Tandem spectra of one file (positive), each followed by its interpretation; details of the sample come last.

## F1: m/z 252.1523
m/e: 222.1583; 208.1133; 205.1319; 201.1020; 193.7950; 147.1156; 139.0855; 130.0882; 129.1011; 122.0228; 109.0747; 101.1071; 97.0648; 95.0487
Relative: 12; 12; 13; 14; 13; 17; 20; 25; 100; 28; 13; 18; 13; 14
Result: Ion formula probably C12H23NNaO3+. Another ion of the same compound would help confirm this. Some main peaks are unassigned, so the spectrum may be mixed. Observed at 7.3 min.

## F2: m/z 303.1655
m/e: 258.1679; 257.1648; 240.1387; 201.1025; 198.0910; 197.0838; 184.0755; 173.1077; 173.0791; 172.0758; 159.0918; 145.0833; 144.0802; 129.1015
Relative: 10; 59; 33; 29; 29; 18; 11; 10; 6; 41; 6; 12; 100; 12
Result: Ion formula probably C17H23N2O3+. Confidence 0.77. Observed at 7.4 min.
Peak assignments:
257.1648: C16H21N2O+ (CH2O2 lost)
240.1387: C16H18NO+ (CH5NO2 lost)
201.1025: C12H13N2O+
198.0910: C13H12NO+
184.0755: C12H10NO+
173.1077: C11H13N2+
172.0758: C11H10NO+
159.0918: C10H11N2+
144.0802: C10H10N+

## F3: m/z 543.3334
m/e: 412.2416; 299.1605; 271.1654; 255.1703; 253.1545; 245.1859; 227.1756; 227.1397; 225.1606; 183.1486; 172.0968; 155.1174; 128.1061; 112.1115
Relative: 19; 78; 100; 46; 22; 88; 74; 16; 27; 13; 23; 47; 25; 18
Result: Fragments with one fitting formula: 112.1115 C7H14N+. Observed at 7.4 min.

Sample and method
Sample origin: Photorhabdus or Xenorhabdus
Mass spectrometer: impact
Preparation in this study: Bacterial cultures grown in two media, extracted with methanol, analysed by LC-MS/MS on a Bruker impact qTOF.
Run details: extract: methanol; method: Bruker impact qTOF LC-MS/MS; material: bacterial culture extract
Study: PhotoXeno Thai screen
